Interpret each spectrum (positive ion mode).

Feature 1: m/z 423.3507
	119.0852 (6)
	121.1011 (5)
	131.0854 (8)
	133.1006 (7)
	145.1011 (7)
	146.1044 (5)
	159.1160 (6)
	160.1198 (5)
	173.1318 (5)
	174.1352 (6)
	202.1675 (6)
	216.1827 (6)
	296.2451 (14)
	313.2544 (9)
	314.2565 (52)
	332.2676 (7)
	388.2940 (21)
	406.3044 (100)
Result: Fragments with one fitting formula: 173.1318 C13H17+, 145.1011 C11H13+, 133.1006 C10H13+, 131.0854 C10H11+, 121.1011 C9H13+, 119.0852 C9H11+. Formula: undetermined. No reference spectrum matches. Retention 2.3 min.

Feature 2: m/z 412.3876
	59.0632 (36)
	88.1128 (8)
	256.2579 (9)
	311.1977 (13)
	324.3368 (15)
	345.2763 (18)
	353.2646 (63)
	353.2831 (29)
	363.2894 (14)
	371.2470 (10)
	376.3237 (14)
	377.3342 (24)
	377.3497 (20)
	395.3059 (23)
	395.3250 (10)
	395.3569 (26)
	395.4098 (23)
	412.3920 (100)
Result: Precursor loses H2O + NH3 to 377.3497. Fragments with one fitting formula: 88.1128 C5H14N+. Formula: undetermined. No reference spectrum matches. Retention 2.6 min.

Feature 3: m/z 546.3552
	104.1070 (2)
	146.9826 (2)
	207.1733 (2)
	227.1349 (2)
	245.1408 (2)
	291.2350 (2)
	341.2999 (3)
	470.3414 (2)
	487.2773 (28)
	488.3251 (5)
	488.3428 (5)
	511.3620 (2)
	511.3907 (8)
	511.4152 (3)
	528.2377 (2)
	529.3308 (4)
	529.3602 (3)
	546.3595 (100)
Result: Precursor loses NH3 to 529.3308. Fragments with one fitting formula: 104.1070 C5H14NO+. Formula: undetermined. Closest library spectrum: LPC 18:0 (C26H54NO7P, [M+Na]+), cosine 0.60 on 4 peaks; too weak to name it. Retention 2.5 min.

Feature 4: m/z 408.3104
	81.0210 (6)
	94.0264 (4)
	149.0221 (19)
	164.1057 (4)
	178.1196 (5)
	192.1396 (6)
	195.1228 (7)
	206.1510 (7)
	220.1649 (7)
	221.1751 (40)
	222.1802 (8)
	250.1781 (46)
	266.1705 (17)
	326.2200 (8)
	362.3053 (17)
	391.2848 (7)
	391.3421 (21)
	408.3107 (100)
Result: Ion formula C24H42NO4+; adduct and structure open. This scan alone may not settle the call. Retention 2.2 min.

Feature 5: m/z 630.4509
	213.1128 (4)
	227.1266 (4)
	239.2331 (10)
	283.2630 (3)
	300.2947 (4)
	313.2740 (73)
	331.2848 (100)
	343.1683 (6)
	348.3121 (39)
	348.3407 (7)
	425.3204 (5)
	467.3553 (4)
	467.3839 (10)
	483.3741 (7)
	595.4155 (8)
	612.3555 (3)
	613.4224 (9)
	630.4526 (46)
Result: Tentative formulas, best first: C34H65NO7P+ (84% of fragment height); C33H64N3O6S+ (84% of fragment height). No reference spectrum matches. Retention 2.6 min.

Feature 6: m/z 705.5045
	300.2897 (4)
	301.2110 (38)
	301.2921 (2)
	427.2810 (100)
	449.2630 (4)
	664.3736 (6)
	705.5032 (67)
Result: Tentative formulas, best first: C40H69N2O8+ (84% of fragment height). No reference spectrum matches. Retention 2.3 min.

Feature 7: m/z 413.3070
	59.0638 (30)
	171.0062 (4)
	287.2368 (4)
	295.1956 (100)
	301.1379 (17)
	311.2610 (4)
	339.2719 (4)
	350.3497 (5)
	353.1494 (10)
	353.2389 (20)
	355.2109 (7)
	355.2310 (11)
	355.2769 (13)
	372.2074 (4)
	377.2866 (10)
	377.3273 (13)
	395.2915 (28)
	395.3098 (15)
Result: Best ion formula, uncertain: C27H41O3+. This scan alone may not settle the call. Retention 2.2 min.

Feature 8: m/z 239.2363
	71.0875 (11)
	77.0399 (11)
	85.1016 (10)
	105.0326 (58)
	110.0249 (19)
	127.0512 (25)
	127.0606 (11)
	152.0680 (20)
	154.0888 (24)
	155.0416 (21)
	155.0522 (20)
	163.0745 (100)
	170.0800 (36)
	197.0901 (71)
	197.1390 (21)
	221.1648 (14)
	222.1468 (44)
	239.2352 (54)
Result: Best ion formula, uncertain: C16H31O+. This spectrum alone may not be enough to confirm it. Retention 2.6 min.

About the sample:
Species: Mus musculus
Genotype: RAGE knockout
Treatment: palmitate + oleate
Method: QTOF positive mode
Material: macrophages
Title: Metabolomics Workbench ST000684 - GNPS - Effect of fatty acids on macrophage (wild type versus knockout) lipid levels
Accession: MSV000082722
